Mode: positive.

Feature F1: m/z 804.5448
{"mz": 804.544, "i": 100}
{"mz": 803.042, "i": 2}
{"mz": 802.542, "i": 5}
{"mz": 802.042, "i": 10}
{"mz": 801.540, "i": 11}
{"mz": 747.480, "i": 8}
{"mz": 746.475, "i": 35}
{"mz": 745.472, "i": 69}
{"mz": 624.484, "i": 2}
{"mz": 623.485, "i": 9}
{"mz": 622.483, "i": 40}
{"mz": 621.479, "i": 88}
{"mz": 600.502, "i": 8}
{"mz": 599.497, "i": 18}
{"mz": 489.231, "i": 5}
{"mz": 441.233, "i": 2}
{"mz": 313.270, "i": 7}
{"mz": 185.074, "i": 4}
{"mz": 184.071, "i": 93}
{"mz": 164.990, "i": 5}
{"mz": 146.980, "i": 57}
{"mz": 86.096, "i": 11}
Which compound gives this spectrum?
Mass differences fit C3H9N to 745.472. No formula scored well. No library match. Retention 9.2 min.

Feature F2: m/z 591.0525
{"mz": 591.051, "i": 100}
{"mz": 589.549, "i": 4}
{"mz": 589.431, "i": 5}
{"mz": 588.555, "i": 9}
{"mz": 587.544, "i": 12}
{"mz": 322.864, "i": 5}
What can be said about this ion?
Reads as inorganic or metal-containing ion. Retention 9.4 min.

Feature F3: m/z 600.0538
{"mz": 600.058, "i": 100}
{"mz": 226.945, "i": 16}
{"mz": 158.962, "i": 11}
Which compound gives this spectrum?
Reads as inorganic or metal-containing ion. A better scan would help confirm this. Retention 9.8 min.

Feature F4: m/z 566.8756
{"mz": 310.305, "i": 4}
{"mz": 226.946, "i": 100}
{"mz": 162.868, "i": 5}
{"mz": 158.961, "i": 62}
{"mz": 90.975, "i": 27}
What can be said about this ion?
Reads as inorganic or metal-containing ion. Retention 10.0 min.

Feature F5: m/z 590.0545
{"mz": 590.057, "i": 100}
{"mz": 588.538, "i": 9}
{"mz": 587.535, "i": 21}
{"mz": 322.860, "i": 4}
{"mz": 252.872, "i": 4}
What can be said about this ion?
Reads as inorganic or metal-containing ion. Retention 10.3 min.

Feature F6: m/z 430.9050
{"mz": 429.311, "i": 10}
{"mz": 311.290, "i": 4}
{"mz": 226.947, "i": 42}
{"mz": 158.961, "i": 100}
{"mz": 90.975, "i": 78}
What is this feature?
Reads as inorganic or metal-containing ion. Retention 10.3 min.

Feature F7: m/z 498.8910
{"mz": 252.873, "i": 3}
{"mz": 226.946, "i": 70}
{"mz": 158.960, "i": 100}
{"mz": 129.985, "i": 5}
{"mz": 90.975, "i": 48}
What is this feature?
Reads as inorganic or metal-containing ion. Retention 10.3 min.

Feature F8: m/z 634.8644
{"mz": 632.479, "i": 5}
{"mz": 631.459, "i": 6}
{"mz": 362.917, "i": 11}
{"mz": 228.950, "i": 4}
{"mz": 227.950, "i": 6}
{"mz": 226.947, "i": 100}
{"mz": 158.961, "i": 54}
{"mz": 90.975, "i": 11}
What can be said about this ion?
Reads as inorganic or metal-containing ion. Retention 10.3 min.

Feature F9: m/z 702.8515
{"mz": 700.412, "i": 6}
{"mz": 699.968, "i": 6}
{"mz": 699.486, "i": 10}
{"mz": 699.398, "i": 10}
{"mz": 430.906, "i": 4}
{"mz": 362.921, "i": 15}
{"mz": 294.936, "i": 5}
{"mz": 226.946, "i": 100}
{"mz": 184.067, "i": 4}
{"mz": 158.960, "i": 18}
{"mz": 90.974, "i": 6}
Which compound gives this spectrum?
Probably not a sample metabolite as such: salt cluster ion, C7H14O21P2Na9+. Retention 10.4 min.

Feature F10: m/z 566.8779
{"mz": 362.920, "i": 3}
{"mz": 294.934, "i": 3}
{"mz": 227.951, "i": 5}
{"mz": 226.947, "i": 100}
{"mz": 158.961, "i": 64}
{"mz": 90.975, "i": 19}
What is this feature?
Reads as inorganic or metal-containing ion. Retention 10.6 min.

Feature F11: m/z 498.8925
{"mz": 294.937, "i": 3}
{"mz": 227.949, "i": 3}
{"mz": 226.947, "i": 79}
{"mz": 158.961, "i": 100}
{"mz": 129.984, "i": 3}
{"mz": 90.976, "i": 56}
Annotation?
Reads as inorganic or metal-containing ion. Retention 10.8 min.

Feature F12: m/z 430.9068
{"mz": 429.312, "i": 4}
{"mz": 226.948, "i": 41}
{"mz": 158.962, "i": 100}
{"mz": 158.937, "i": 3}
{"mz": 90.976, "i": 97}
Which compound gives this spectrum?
Reads as inorganic or metal-containing ion. Retention 10.9 min.

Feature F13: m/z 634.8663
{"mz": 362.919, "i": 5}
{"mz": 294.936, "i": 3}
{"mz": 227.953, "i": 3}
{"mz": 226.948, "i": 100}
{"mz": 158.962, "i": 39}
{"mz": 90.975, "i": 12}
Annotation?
Reads as inorganic or metal-containing ion. Retention 10.9 min.

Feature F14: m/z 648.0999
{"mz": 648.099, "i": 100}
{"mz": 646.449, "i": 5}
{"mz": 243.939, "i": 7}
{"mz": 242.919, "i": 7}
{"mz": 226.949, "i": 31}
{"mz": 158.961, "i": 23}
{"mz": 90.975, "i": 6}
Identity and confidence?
Reads as inorganic or metal-containing ion. Retention 10.9 min.

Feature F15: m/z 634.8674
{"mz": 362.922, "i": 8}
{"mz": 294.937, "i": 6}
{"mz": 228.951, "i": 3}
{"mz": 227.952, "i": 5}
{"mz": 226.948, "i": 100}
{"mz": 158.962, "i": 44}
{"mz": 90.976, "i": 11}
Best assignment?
Reads as inorganic or metal-containing ion. Retention 11.0 min.

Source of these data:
Organism: Mus musculus
Instrument: impact
Preparation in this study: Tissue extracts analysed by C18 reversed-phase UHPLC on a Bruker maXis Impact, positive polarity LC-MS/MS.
This injection: treatment: Candida colonization; material: uterus; method: C18 RP-UHPLC positive maXis Impact
Keywords: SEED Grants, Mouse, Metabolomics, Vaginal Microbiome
